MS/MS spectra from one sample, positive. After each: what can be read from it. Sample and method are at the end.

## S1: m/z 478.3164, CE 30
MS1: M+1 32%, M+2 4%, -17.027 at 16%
[75.0448 55] [C3H7O2+]
[88.1126 300]
[107.0498 22]
[117.0547 54] [C5H9O3+]
[117.0910 43] [C6H13O2+]
[135.0804 401] [C9H11O+]
[191.1068 25]
[209.0965 23]
[209.1170 1000] [C12H17O3+]
[251.1637 256]
Assignment: Ion formula probably C27H44NO6+. RT 3.9 min.

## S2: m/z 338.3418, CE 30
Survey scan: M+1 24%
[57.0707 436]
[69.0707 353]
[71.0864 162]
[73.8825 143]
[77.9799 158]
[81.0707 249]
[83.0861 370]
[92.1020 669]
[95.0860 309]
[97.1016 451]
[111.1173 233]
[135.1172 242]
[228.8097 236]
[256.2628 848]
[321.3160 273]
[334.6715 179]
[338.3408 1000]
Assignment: Losses from the precursor: NH3 to 321.3160. Low-mass fragments fit 135.1172 C10H15+, 111.1173 C8H15+, 97.1016 C7H13+, 95.0860 C7H11+, 83.0861 C6H11+. RT 3.8 min.

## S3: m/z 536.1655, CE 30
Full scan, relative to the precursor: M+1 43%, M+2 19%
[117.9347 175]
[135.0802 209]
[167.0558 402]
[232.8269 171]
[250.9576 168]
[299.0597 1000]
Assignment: Likely siloxane background ion. A better scan would help confirm this. RT 3.8 min.

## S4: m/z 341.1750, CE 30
[65.0132 91]
[69.9312 95]
[71.8963 105]
[92.1046 195]
[97.0656 139] [C6H9O+]
[135.0802 300] [C9H11O+]
[173.0957 1000] [C12H13O+ loss of C9H12O3]
[247.9842 107]
[299.0623 272]
Assignment: Ion formula C21H25O4+; adduct and structure open. A better scan would help confirm this. The spectrum may be mixed. RT 3.9 min.
Ranked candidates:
11% Bisphenol A diglycidyl ether, CC(C)(c1ccc(OCC2CO2)cc1)c1ccc(OCC2CO2)cc1 as [M+H]+
3% CC(C)(c1ccc(OCC2CO2)cc1)c1cccc(OCC2CO2)c1 as [M+H]+
3% Bisphenol A (2,3-dihydroxypropyl) glycidyl ether, CC(C)(c1ccc(OCC(O)CO)cc1)c1ccc(OCC2CO2)cc1 as [M+H-H2O]+
83% none of these

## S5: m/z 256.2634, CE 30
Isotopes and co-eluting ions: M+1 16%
[57.0707 34] [C4H9+ loss of C12H25NO]
[71.0861 18] [C5H11+ loss of C11H23NO]
[74.0604 20] [C3H8NO+ loss of C13H26]
[88.0766 81] [C4H10NO+ loss of C12H24]
[88.9374 14]
[102.0916 38] [C5H12NO+ loss of C11H22]
[194.0090 33]
[256.2632 1000] [C16H34NO+ (precursor)]
Assignment: [M+H]+ of C16H33NO; a weak lead is Palmitamide, CCCCCCCCCCCCCCCC(N)=O or something close to it. RT 3.9 min.
Ranked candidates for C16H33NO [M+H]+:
57% Palmitamide, CCCCCCCCCCCCCCCC(N)=O
43% none of these

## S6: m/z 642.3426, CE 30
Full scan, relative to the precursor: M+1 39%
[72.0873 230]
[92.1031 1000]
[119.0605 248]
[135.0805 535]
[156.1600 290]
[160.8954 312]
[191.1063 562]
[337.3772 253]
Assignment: Ion formula probably C39H48NO7+. Much of the strong signal is not assigned to this ion. RT 3.8 min.

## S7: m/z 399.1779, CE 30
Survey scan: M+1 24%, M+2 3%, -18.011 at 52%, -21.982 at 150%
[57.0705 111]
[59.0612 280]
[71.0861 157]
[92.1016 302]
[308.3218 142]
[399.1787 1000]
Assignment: Ion formula C21H28NaO6+; adduct and structure open. This ion alone may not settle the call. RT 3.8 min.

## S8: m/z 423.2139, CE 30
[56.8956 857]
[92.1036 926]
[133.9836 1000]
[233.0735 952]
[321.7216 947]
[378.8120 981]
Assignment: Ion formula C24H32NaO5+; adduct and structure open. This ion alone may not settle the call. Much of the strong signal is not assigned to this ion. The spectrum may be mixed. RT 3.9 min.

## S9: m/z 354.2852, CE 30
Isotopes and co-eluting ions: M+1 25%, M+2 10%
[57.0706 138] [C4H9+]
[59.0499 221] [C3H7O+]
[88.1121 139]
[103.0758 1000] [C5H11O2+]
[127.0388 141] [C6H7O3+]
[282.8171 156]
[348.8514 139]
Assignment: Ion formula probably C17H40NO6+. Class: Organooxygen compounds. A better scan would help confirm this. RT 3.8 min.
Ranked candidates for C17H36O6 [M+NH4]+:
14% CCCCCCOCCOCCOCCOCCOCCOC
86% none of these

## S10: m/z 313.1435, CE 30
[69.0705 112] [C5H9+]
[74.0774 75]
[91.0547 1000] [C7H7+]
[92.1046 196]
[149.0235 243] [C8H5O3+ loss of C11H16O]
[152.9654 95]
[173.2216 88]
[272.9785 89]
Assignment: [M+H]+ of C19H20O4; a weak lead is Benzyl butyl phthalate, CCCCOC(=O)c1ccccc1C(=O)OCc1ccccc1 or something close to it. Class: Benzene and substituted derivatives. The spectrum may be mixed. RT 3.8 min.
Ranked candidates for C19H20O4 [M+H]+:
59% Benzyl butyl phthalate, CCCCOC(=O)c1ccccc1C(=O)OCc1ccccc1
41% none of these

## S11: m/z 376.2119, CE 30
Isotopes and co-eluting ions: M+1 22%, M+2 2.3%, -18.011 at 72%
[107.0494 24]
[135.0804 612] [C9H11O+]
[161.0960 128] [C11H13O+]
[173.0959 52] [C12H13O+]
[191.1065 1000] [C12H15O2+ (piece *C(C)(C)c1ccc(OCC2CO2)cc1)]
[209.1171 658] [C12H17O3+ (piece *C(C)(C)c1ccc(OCC(O)CO)cc1)]
Assignment: Likely Bisphenol A (2,3-dihydroxypropyl) glycidyl ether, CC(C)(c1ccc(OCC(O)CO)cc1)c1ccc(OCC2CO2)cc1 (C21H26O5, [M+NH4]+). RT 3.8 min.
Ranked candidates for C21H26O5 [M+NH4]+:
88% Bisphenol A (2,3-dihydroxypropyl) glycidyl ether, CC(C)(c1ccc(OCC(O)CO)cc1)c1ccc(OCC2CO2)cc1
12% none of these

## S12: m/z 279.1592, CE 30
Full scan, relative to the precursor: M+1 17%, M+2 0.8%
[57.0708 94] [C4H9+]
[71.0863 58] [C5H11+]
[98.9757 49]
[116.9860 28]
[149.0233 1000] [C8H5O3+ loss of C8H18O]
[158.9724 41]
[167.0341 37]
[176.9830 57]
Assignment: [M+H]+ of C16H22O4; best candidate, uncertain: MEHP, CCCCC(CC)COC(=O)c1ccccc1C(=O)O. RT 3.9 min.
Ranked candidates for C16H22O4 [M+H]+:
55% MEHP, CCCCC(CC)COC(=O)c1ccccc1C(=O)O
8% Dibutyl phthalate, CCCCOC(=O)c1ccccc1C(=O)OCCCC
6% Octyl hydrogen phthalate, CCCCCCCCOC(=O)c1ccccc1C(=O)O
4% Diisobutyl phthalate, CC(C)COC(=O)c1ccccc1C(=O)OCC(C)C
27% none of these

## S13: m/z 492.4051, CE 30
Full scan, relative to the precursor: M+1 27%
[92.1016 187]
[102.1280 1000] [C6H16N+]
[225.1002 165] [C11H15NO4+•]
[226.7388 157]
[300.7758 122]
Assignment: Ion formula probably C30H54NO4+. A better scan would help confirm this. RT 3.8 min.

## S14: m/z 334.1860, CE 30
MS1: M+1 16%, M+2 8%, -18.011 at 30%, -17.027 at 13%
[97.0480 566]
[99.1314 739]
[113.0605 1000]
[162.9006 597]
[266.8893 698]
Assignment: Ion formula probably C15H28NO7+. Much of the strong signal is not assigned to this ion. RT 3.8 min.

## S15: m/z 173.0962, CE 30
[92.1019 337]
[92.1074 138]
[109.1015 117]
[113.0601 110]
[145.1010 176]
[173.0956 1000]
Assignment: Ion formula probably C12H13O+. A better scan would help confirm this. The spectrum may be mixed. RT 3.8 min.

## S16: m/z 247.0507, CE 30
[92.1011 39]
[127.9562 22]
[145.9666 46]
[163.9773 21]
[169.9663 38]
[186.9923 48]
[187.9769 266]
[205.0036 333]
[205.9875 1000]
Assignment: Likely inorganic or metal-containing ion. RT 3.9 min.

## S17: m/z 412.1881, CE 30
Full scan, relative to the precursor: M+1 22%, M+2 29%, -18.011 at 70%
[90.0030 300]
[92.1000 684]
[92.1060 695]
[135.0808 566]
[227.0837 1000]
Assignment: [M+NH4]+ of C21H27ClO5; best candidate, uncertain: CC(C)(c1ccc(OCC(O)CO)cc1)c1ccc(OCC(O)CCl)cc1. Much of the strong signal is not assigned to this ion. RT 3.8 min.

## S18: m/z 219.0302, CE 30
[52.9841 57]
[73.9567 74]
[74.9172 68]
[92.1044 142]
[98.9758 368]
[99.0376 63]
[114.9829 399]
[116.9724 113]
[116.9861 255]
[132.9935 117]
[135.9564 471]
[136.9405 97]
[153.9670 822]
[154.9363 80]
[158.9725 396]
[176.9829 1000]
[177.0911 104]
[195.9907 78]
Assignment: Likely inorganic or metal-containing ion. The spectrum may be mixed. RT 3.8 min.

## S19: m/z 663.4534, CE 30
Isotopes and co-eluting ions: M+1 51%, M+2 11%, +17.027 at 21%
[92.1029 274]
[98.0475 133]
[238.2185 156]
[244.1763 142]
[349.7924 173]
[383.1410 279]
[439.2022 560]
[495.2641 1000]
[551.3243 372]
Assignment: Ion formula C42H64O4P+; adduct and structure open. A better scan would help confirm this. RT 3.9 min.

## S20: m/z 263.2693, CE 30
[64.0641 43]
[118.1225 49] [C6H16NO+ loss of C8H19NO]
[119.0191 152]
[132.1382 1000] [C7H18NO+ loss of C7H17NO]
[146.1536 77] [C8H20NO+ loss of C6H15NO]
[161.0658 134]
[179.0761 56]
Assignment: Ion formula probably C14H35N2O2+. The spectrum may be mixed. RT 3.9 min.

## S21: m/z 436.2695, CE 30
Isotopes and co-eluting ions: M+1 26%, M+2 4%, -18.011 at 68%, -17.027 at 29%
[117.0548 74] [C5H9O3+]
[135.0804 307] [C9H11O+]
[173.0958 24]
[209.1170 1000] [C12H17O3+]
[251.1635 30]
Assignment: Likely CC(C)OCC(O)COc1ccc(C(C)(C)c2ccc(OCC(O)CO)cc2)cc1 (C24H34O6, [M+NH4]+). RT 3.9 min.
Ranked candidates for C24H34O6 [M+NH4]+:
78% CC(C)OCC(O)COc1ccc(C(C)(C)c2ccc(OCC(O)CO)cc2)cc1
22% none of these

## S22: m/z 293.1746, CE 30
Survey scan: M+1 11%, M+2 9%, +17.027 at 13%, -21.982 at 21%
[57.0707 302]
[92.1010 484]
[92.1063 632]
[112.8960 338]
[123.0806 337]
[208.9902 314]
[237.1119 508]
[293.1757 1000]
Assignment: Ion formula probably C17H25O4+. A better scan would help confirm this. RT 3.9 min.

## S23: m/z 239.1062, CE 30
[89.0602 385] [C4H9O2+ loss of C4H10N2O2S]
[91.0543 80] [C7H7+ loss of CH12N2O4S]
[92.1033 218]
[102.1283 313] [C6H16N+ loss of C2H3NO4S]
[123.0795 62]
[131.1181 106] [C6H15N2O+ loss of C2H4O3S]
[133.0860 121] [C6H13O3+ loss of C2H6N2OS]
[133.1014 52]
[239.1056 1000] [C8H19N2O4S+ (precursor)]
Assignment: Ion formula probably C8H19N2O4S+. The call may need more than this one scan. The spectrum may be mixed. RT 3.9 min.
Ranked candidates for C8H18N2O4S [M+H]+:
35% 4-(2-Hydroxyethyl)-1-piperazineethanesulfonic acid, O=S(=O)(O)CCN1CCN(CCO)CC1
65% none of these

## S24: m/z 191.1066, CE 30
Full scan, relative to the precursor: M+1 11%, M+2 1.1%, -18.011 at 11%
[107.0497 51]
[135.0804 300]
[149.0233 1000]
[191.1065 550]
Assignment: Ion formula C12H15O2+; adduct and structure open. This ion alone may not settle the call. Much of the strong signal is not assigned to this ion. RT 3.8 min.

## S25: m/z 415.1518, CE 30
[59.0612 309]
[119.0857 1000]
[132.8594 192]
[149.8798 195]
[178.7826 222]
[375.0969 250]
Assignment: Ion formula C21H28KO6+; adduct and structure open. This ion alone may not settle the call. Much of the strong signal is not assigned to this ion. The spectrum may be mixed. RT 3.9 min.

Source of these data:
Species: Homo sapiens
Acquired on: Thermo Q Exactive Orbitrap
Sample: extract: MeOH:MeCN:H2O (5:3:2); material: cultured CD34+-derived reticulocytes; method: lipidomics, positive mode
Data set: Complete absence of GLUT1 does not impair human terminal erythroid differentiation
